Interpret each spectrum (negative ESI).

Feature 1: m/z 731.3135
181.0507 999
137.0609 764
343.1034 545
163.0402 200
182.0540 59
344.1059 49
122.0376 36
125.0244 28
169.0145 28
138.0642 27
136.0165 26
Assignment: Tentative formulas, best first: C34H51O17- (90% of fragment height). The first would be C34H52O17 as [M-H]-. If C34H51O17-: main product ions: 343.1034 C15H19O9-, 181.0507 C9H9O4-, 163.0402 C9H7O3-, 137.0609 C8H9O2-. Energy setting: 27.5.

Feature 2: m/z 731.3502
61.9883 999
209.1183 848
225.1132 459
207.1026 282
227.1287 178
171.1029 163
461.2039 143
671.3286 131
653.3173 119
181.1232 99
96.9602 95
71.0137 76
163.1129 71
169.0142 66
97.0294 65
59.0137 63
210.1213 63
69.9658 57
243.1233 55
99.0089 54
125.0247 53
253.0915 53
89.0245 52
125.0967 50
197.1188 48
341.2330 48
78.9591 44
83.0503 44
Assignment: Losses from the precursor: C2H4O2 to 671.3286. Low-mass fragments fit 171.1029 C9H15O3-, 163.1129 C11H15O-, 125.0247 C6H5O3-, 99.0089 C4H3O3-, 97.0294 C5H5O2-, 89.0245 C3H5O3-, 71.0137 C3H3O2-, 59.0137 C2H3O2-. Energy setting: 27.5.

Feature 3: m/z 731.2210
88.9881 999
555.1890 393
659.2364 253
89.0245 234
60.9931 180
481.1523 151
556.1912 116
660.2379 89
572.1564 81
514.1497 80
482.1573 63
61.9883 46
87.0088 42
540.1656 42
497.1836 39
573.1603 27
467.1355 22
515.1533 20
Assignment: Losses from the precursor: C6H8O6 to 555.1890. Low-mass fragments fit 89.0245 C3H5O3-. Tentative formulas, best first: C36H35N4O13- (93% of fragment height). Energy setting: 27.5.

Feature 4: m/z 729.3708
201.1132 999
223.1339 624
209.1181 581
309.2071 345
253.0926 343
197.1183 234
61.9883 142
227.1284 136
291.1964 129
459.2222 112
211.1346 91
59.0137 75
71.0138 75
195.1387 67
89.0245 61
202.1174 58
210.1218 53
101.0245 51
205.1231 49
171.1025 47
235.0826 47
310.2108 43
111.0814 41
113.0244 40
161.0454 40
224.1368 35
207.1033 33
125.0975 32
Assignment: Low-mass fragments fit 101.0245 C4H5O3-, 89.0245 C3H5O3-, 71.0138 C3H3O2-, 59.0137 C2H3O2-. Energy setting: 27.5.

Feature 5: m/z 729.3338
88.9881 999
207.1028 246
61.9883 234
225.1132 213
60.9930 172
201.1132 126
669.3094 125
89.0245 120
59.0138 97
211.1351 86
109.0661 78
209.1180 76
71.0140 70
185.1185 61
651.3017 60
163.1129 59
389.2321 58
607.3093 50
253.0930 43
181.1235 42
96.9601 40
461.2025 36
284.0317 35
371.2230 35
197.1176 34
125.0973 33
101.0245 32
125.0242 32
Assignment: Ion formula probably C35H53O16-. Confidence 0.59. Energy setting: 27.5.
Fragment ions: 651.3017 C33H47O13-; 253.0930 C9H17O8-; 225.1132 C12H17O4-; 211.1351 C12H19O3-; 209.1180 C12H17O3-; 207.1028 C12H15O3-; 201.1132 C10H17O4-; 185.1185 C10H17O3-; 181.1235 C11H17O2-; 163.1129 C11H15O-; 109.0661 C7H9O-; 89.0245 C3H5O3-; 88.9881 C2HO4-; 71.0140 C3H3O2-; 60.9930 CHO3-; 59.0138 C2H3O2-

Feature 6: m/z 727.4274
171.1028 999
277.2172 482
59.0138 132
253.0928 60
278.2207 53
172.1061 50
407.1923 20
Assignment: Tentative formulas, best first: C38H63O13- (87% of fragment height). If C38H63O13-: main product ions: 277.2172 C18H29O2-, 253.0928 C9H17O8-, 171.1028 C9H15O3-, 59.0138 C2H3O2-. Energy setting: 27.5.

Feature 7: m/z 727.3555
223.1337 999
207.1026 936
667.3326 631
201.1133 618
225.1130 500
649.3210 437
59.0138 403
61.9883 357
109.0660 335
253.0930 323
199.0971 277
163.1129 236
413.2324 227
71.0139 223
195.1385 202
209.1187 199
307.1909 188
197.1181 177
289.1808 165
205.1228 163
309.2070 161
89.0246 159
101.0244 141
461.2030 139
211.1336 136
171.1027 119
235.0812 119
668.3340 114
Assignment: Low-mass fragments fit 171.1027 C9H15O3-, 163.1129 C11H15O-, 109.0660 C7H9O-, 101.0244 C4H5O3-, 89.0246 C3H5O3-, 71.0139 C3H3O2-, 59.0138 C2H3O2-. Energy setting: 27.5.

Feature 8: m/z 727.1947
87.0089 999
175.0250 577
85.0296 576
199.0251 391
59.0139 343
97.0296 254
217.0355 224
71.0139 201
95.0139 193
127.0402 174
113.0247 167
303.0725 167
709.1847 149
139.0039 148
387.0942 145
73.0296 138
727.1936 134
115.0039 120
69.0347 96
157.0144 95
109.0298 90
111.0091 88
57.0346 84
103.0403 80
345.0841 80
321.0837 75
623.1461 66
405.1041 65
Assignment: Likely formula C28H40O22 ([M-H]-, ion C28H39O22-). Confidence 0.75. Energy setting: 27.5.
Fragment ions: 727.1936 precursor; 709.1847 C28H37O21-; 623.1461 C24H31O19-; 405.1041 C16H21O12-; 387.0942 C16H19O11-; 345.0841 C14H17O10-; 321.0837 C12H17O10-; 303.0725 C12H15O9-; 217.0355 C8H9O7-; 199.0251 C8H7O6-; 175.0250 C6H7O6-; 157.0144 C6H5O5-; 127.0402 C6H7O3-; 115.0039 C4H3O4-; 113.0247 C5H5O3-; 111.0091 C5H3O3-; 109.0298 C6H5O2-; 103.0403 C4H7O3-; 97.0296 C5H5O2-; 95.0139 C5H3O2-; 87.0089 C3H3O3-; 85.0296 C4H5O2-; 73.0296 C3H5O2-; 71.0139 C3H3O2-; 69.0347 C4H5O-; 59.0139 C2H3O2-; 57.0346 C3H5O-

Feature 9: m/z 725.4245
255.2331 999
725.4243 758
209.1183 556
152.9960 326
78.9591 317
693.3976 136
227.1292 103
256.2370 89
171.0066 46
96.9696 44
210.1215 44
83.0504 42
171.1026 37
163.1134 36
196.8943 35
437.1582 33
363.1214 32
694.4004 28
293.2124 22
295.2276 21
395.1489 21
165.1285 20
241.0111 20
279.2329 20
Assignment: Losses from the precursor: CH4O to 693.3976. Tentative formulas, best first: C35H66O13P- (86% of fragment height). The first would be C35H67O13P as [M-H]-. If C35H66O13P-: assigned ions: 693.3976 C34H62O12P-, 255.2331 C16H31O2-, 227.1292 C12H19O4-, 209.1183 C12H17O3-, 171.0066 C3H8O6P-, 152.9960 C3H6O5P-, 96.9696 H2O4P-, 83.0504 C5H7O-, 78.9591 O3P-. Energy setting: 27.5.

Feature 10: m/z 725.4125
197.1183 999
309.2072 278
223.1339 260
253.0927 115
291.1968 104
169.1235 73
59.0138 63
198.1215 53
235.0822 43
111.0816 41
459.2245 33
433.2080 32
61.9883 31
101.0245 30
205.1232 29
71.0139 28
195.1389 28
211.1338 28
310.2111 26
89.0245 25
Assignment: Ion formula probably C38H61O13-. Confidence 0.51. Energy setting: 27.5.
Fragment ions: 309.2072 C18H29O4-; 291.1968 C18H27O3-; 253.0927 C9H17O8-; 235.0822 C9H15O7-; 223.1339 C13H19O3-; 197.1183 C11H17O3-; 169.1235 C10H17O2-; 111.0816 C7H11O-; 59.0138 C2H3O2-

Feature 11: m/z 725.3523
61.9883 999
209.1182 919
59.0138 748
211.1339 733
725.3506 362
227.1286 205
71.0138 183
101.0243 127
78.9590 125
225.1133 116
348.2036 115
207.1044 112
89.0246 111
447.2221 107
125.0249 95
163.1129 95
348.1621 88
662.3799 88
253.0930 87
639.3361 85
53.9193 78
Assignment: Ion formula probably C34H58ClO14-. Confidence 0.51. Energy setting: 27.5.
Fragment ions: 725.3506 precursor; 253.0930 C9H17O8-; 227.1286 C12H19O4-; 225.1133 C12H17O4-; 211.1339 C12H19O3-; 209.1182 C12H17O3-; 163.1129 C11H15O-; 125.0249 C6H5O3-; 101.0243 C4H5O3-; 89.0246 C3H5O3-; 78.9590 CClO2-; 71.0138 C3H3O2-; 59.0138 C2H3O2-

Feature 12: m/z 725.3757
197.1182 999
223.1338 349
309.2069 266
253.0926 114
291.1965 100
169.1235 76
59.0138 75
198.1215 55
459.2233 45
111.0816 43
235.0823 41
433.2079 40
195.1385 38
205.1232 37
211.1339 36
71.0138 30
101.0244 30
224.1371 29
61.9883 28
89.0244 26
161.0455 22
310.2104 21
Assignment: Low-mass fragments fit 169.1235 C10H17O2-, 59.0138 C2H3O2-. Energy setting: 27.5.

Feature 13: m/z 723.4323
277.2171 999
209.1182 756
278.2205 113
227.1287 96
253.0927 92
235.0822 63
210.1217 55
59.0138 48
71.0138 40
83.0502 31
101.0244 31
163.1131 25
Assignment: Tentative formulas, best first: C39H63O12- (89% of fragment height). If C39H63O12-: assigned ions: 277.2171 C18H29O2-, 253.0927 C9H17O8-, 235.0822 C9H15O7-, 227.1287 C12H19O4-, 209.1182 C12H17O3-, 71.0138 C3H3O2-, 59.0138 C2H3O2-. Energy setting: 27.5.

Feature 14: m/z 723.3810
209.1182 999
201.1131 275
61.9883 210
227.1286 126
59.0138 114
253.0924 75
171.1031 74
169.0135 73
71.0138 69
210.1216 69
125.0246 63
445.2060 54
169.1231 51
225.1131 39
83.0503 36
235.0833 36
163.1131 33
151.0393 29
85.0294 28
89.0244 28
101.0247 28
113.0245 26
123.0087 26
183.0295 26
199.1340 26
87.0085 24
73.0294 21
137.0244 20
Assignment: Ion formula probably C34H59O16-. Confidence 0.75. Energy setting: 27.5.
Fragment ions: 253.0924 C9H17O8-; 227.1286 C12H19O4-; 209.1182 C12H17O3-; 201.1131 C10H17O4-; 171.1031 C9H15O3-; 169.1231 C10H17O2-; 125.0246 C6H5O3-; 71.0138 C3H3O2-; 59.0138 C2H3O2-

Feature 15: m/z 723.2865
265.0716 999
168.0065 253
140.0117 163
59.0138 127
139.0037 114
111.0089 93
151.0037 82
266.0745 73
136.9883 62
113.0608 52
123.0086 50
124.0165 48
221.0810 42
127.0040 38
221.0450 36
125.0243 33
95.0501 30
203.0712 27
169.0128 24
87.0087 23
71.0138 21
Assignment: Ion formula probably C35H47O16-. Confidence 0.61. Energy setting: 27.5.
Fragment ions: 265.0716 C13H13O6-; 168.0065 C7H4O5-•; 140.0117 C6H4O4-•; 113.0608 C6H9O2-; 111.0089 C5H3O3-; 59.0138 C2H3O2-

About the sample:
Organism listed for the study: Toxicodendron succedaneum
Instrument: Q Exactive
Dataset: Reference metabolome of Toxicodendron succedaneum, several tissues, redundant spectra removed
